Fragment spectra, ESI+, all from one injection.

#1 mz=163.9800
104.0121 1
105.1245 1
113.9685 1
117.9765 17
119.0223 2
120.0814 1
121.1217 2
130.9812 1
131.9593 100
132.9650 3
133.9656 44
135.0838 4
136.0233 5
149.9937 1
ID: Likely inorganic or metal-containing ion. This scan alone may not settle the call. tR 965 s.

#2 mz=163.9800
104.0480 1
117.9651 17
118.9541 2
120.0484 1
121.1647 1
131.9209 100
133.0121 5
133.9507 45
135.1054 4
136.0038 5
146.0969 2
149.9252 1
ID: Likely inorganic or metal-containing ion. tR 966 s.

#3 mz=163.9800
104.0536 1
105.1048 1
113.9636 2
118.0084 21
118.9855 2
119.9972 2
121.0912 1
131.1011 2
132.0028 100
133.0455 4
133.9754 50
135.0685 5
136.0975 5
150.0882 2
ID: Likely inorganic or metal-containing ion. This scan alone may not settle the call. tR 967 s.

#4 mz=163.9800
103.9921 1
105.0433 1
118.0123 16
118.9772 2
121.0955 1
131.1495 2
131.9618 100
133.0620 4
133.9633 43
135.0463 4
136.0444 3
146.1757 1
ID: Likely inorganic or metal-containing ion. This scan alone may not settle the call. tR 968 s.

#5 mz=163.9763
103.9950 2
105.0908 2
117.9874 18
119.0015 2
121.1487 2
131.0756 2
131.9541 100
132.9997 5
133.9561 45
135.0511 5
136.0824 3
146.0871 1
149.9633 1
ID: Likely inorganic or metal-containing ion. This scan alone may not settle the call. tR 969 s.

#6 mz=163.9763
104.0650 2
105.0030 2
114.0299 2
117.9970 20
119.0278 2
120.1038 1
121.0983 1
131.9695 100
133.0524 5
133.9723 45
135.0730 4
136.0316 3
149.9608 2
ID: Likely inorganic or metal-containing ion. This scan alone may not settle the call. tR 970 s.

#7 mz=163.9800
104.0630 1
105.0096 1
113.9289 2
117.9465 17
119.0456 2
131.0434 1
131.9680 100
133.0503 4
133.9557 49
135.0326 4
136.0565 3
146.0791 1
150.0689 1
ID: Likely inorganic or metal-containing ion. This scan alone may not settle the call. tR 971 s.

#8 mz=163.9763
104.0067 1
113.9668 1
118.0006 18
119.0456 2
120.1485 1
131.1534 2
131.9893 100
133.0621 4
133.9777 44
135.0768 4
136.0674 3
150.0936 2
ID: Likely inorganic or metal-containing ion. This scan alone may not settle the call. tR 973 s.

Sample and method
Source: Homo sapiens
MS platform: LTQ Orbitrap Velos (Thermo Scientific)
Study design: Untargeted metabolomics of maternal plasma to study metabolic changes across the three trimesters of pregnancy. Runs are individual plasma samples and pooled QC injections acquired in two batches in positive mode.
Material: maternal plasma
Data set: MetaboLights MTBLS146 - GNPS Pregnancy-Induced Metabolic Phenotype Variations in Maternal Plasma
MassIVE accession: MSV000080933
